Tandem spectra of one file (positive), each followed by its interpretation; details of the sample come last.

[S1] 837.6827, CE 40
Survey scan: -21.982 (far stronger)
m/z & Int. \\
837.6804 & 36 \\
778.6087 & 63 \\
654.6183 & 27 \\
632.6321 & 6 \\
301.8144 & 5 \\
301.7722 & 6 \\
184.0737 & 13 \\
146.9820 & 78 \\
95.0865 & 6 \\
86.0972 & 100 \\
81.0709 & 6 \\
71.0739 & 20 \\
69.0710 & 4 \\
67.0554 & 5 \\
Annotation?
Likely formula C47H95N2O6P ([M+Na]+, ion C47H95N2NaO6P+). Class: Sphingolipids. RT = 7.1 min.
Peaks: 67.0554 C5H7+; 81.0709 C6H9+; 86.0972 C5H12N+; 95.0865 C7H11+; 654.6183 C42H81NNaO2+ (loss of C5H14NO4P); 837.6804 C47H95N2NaO6P+ (precursor)

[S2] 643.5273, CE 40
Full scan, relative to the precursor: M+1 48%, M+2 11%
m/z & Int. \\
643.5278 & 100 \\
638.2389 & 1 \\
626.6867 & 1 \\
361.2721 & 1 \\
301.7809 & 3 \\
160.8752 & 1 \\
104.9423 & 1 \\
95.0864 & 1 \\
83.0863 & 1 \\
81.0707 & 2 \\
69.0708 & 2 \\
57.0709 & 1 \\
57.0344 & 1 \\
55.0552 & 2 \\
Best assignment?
Ion formula C39H72NaO5+; adduct and structure open. Class: Glycerolipids. RT = 7.1 min.
Peaks: 55.0552 C4H7+; 57.0344 C3H5O+; 57.0709 C4H9+; 69.0708 C5H9+; 81.0707 C6H9+; 83.0863 C6H11+; 95.0864 C7H11+; 643.5278 C39H72NaO5+ (precursor)

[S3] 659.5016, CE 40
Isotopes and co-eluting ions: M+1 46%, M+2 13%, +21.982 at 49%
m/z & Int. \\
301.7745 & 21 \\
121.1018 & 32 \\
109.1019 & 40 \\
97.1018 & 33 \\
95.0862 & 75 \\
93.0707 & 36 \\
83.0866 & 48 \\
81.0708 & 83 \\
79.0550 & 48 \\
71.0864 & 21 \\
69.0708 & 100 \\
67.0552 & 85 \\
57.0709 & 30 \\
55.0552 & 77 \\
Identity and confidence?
Tentative composition C39H72KO5+. RT = 7.1 min.
Peaks: 55.0552 C4H7+; 57.0709 C4H9+; 67.0552 C5H7+; 69.0708 C5H9+; 71.0864 C5H11+; 79.0550 C6H7+; 81.0708 C6H9+; 83.0866 C6H11+; 93.0707 C7H9+; 95.0862 C7H11+; 97.1018 C7H13+; 109.1019 C8H13+; 121.1018 C9H13+

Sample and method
Organism: Homo sapiens; Rickettsia parkeri
Mass spectrometer: Thermo Q Exactive HF hybrid Orbitrap
Sample metadata: strain: A549; treatment: Rickettsia parkeri infection; time: 4 days; material: A549 cells
Title: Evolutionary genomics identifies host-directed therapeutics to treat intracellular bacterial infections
